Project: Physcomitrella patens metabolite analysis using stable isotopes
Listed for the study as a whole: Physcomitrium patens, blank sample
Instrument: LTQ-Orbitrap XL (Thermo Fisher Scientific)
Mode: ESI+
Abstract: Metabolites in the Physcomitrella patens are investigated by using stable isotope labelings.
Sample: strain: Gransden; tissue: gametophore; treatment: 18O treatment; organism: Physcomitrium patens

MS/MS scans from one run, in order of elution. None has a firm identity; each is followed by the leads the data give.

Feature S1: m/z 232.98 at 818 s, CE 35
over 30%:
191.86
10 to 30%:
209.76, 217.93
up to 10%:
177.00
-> Reads as inorganic or metal-containing ion. (p = 0.80)

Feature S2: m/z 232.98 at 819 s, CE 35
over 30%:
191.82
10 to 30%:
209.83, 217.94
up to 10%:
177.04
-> Reads as inorganic or metal-containing ion. (p = 0.65)

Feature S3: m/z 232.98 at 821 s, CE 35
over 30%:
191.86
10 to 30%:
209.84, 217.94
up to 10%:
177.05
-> Reads as inorganic or metal-containing ion. (p = 0.65)

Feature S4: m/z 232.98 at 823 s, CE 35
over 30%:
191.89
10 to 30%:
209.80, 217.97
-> Reads as inorganic or metal-containing ion. This scan alone may not settle the call. (p = 0.78)

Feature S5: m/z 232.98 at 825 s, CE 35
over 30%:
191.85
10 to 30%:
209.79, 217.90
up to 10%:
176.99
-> Reads as inorganic or metal-containing ion. (p = 0.80)

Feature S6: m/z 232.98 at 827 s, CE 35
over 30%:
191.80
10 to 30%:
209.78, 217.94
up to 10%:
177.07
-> Reads as inorganic or metal-containing ion. (p = 0.80)

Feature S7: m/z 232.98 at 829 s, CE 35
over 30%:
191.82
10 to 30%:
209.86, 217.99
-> Reads as inorganic or metal-containing ion. This scan alone may not settle the call. (p = 0.78)

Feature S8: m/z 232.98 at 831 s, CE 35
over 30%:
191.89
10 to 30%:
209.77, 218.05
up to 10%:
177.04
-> Reads as inorganic or metal-containing ion. (p = 0.80)

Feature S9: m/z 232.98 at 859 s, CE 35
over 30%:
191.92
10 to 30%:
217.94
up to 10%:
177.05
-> Reads as inorganic or metal-containing ion. (p = 0.65)

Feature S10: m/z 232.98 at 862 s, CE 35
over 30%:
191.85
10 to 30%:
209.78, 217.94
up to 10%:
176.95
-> Reads as inorganic or metal-containing ion. This scan alone may not settle the call. (p = 0.78)

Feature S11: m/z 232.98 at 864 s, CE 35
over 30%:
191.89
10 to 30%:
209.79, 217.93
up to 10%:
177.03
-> Reads as inorganic or metal-containing ion. This scan alone may not settle the call. (p = 0.78)

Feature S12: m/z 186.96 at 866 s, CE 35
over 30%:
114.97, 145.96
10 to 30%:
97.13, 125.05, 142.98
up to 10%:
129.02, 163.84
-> Reads as inorganic or metal-containing ion. This scan alone may not settle the call. (p = 0.78)

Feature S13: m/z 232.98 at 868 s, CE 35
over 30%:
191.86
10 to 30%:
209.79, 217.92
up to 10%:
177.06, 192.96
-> Reads as inorganic or metal-containing ion. (p = 0.80)

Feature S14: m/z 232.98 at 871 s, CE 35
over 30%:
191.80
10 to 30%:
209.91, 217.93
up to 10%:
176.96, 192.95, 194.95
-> Reads as inorganic or metal-containing ion. This scan alone may not settle the call. (p = 0.78)

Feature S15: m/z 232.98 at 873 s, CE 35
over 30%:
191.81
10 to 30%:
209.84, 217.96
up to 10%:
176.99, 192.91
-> Reads as inorganic or metal-containing ion. This scan alone may not settle the call. (p = 0.78)
